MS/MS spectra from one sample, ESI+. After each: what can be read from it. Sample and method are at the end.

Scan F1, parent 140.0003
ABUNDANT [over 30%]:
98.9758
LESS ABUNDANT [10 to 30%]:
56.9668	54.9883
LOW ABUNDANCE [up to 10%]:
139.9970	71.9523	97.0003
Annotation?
Likely inorganic or metal-containing ion. Retention 3.2 min.

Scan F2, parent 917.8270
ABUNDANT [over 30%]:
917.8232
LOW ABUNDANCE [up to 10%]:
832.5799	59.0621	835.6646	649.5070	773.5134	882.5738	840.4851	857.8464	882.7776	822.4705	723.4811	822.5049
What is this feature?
Tentative composition C57H109N2O6+. This ion alone may not settle the call. Retention 14.2 min.

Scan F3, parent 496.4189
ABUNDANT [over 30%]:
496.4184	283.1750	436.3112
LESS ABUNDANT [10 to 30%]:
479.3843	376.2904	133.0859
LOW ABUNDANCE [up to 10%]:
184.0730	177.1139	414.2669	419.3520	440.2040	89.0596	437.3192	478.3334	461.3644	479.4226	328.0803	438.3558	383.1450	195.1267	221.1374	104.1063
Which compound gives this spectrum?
Tentatively 3,6,9,12,15,18-Hexaoxadotriacontan-1-ol, CCCCCCCCCCCCCCOCCOCCOCCOCCOCCOCCO or a related isomer (C26H54O7, [M+NH4]+). Retention 4.5 min.

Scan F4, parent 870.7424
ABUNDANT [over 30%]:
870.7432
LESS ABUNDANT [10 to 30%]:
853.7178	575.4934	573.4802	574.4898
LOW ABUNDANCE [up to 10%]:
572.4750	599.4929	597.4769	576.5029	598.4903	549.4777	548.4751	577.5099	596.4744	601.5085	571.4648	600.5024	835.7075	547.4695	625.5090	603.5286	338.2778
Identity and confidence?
Tentative composition C55H98NO6+. Likely class: Glycerolipids. The selected precursor is its M+2 isotope peak. Retention 9.9 min.

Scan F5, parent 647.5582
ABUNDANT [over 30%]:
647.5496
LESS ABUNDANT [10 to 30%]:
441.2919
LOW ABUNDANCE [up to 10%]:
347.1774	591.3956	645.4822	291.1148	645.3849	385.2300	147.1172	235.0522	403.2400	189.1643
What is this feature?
Tentative composition C45H73O2+. The selected precursor is its M+2 isotope peak. Retention 9.1 min.

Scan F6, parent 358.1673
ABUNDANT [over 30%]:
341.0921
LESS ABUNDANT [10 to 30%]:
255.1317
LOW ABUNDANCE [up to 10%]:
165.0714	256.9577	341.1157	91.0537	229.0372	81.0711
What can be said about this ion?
Tentative composition C18H21FN5O2+. Some main peaks are unassigned, so the spectrum may be mixed. Retention 3.7 min.

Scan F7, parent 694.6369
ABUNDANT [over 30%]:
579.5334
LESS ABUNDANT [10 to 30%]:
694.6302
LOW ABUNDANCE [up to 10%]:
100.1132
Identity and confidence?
Tentative composition C43H84NO5+. Retention 8.1 min.
Peak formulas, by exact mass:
- m/z 100.1132 C6H14N+
- m/z 579.5334 C37H71O4+
- m/z 694.6302 C43H84NO5+ precursor

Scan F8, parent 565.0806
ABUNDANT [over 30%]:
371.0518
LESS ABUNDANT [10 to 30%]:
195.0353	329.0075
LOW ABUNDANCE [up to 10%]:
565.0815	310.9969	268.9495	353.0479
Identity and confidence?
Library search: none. Tentative formulas, best first: C27H22N2O8PS+ (score 0.10, explains 100%). Retention 15.1 min.

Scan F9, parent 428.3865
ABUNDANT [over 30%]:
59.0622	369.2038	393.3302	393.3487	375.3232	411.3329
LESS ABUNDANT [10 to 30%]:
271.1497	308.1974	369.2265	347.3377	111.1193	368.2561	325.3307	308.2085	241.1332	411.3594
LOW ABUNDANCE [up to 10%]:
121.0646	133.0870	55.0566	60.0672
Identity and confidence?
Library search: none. Formula: undetermined. Mass differences fit NH3 to 411.3594, H2O + NH3 to 393.3487. Fragments with one fitting formula: 133.0870 C6H13O3+. Retention 2.1 min.

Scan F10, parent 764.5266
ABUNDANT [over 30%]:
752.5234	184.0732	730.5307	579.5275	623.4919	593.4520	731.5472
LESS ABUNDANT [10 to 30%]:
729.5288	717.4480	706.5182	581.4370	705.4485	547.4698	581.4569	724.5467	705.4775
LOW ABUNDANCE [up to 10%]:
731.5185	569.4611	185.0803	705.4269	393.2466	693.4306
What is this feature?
Tentative composition C43H75NO8P+. A better scan would help confirm this. Retention 5.8 min.
Peak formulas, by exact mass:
- m/z 184.0732 C5H15NO4P+
- m/z 185.0803 C9H13O4+
- m/z 547.4698 C35H63O4+
- m/z 593.4520 C32H66O7P+
- m/z 705.4485 C40H66O8P+ (loss of C3H9N)
- m/z 705.4775 C40H68NO7P+•
- m/z 706.5182 C41H73NO6P+ (loss of C2H2O2)

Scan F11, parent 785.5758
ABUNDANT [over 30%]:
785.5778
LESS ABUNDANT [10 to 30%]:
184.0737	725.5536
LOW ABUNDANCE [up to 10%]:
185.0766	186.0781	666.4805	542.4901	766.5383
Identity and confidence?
Tentative composition C43H82N2O8P+. Retention 6.1 min.
Peak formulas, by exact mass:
- m/z 184.0737 C5H15NO4P+
- m/z 725.5536 C42H78O7P+ (loss of CH4N2O)
- m/z 785.5778 C43H82N2O8P+ precursor

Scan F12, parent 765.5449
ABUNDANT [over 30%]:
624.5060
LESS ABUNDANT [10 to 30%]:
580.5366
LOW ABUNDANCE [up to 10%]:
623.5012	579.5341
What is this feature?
Tentative composition C40H79NO10P+. The selected precursor is its M+1 isotope peak. Retention 6.3 min.

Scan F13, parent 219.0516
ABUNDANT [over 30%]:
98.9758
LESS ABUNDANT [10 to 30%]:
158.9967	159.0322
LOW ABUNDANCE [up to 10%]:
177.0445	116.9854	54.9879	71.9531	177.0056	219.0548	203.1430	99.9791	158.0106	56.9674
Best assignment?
Likely metal adduct ion. Retention 16.9 min.

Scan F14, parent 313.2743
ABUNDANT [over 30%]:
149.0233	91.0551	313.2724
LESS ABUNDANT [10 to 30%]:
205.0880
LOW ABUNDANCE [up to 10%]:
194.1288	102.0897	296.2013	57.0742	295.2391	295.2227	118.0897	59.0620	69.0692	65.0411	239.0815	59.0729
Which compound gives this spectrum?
Tentative composition C19H37O3+. Possibly formed in the source. Retention 4.5 min.

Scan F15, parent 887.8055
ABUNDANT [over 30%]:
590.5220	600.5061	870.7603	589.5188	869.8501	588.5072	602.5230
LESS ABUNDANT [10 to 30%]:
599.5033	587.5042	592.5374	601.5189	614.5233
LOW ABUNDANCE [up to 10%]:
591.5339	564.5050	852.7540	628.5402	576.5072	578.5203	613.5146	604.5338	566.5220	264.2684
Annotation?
Tentative composition C57H107O6+. This ion alone may not settle the call. Retention 10.4 min.

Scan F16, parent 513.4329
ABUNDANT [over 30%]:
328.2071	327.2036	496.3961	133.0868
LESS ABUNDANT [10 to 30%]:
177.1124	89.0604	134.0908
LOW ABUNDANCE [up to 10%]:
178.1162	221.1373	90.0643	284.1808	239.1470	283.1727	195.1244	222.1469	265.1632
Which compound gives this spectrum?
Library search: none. Formula: undetermined. Fragments with one fitting formula: 133.0868 C6H13O3+, 89.0604 C4H9O2+. Commonly read as 133.0868 (polyethylene glycol unit), 89.0604 (polyethylene glycol unit), though other structures fit. Retention 1.7 min.

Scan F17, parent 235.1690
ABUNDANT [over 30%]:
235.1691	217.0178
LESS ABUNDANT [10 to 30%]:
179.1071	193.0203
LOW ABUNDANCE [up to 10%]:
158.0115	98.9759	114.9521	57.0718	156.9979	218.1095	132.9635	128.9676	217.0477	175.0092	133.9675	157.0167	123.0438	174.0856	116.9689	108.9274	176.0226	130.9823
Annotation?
Ion C15H23O2+, likely [M+H]+ of C15H22O2; structure open. Retention 15.1 min.

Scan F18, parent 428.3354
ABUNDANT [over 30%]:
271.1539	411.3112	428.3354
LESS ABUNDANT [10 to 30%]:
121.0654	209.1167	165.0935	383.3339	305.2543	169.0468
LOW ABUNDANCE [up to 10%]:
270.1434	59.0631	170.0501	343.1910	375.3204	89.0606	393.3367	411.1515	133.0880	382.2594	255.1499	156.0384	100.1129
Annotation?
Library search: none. Tentative formulas, best first: C24H46NO5+ (score 0.80, explains 46%). Assuming C24H46NO5+: assigned ions: 411.3112 C24H43O5+, 271.1539 C14H23O5+, 209.1167 C12H17O3+, 121.0654 C8H9O+. Mass differences fit NH3 to 411.3112. Retention 1.9 min.

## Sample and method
Organism: Homo sapiens
Method: positive mode QTOF
Material: fasted plasma
Clinical group: bipolar disorder (type I)
Title: Metabolomics Workbench ST000664 - GNPS - Nutritional Psychiatric Illness Studies
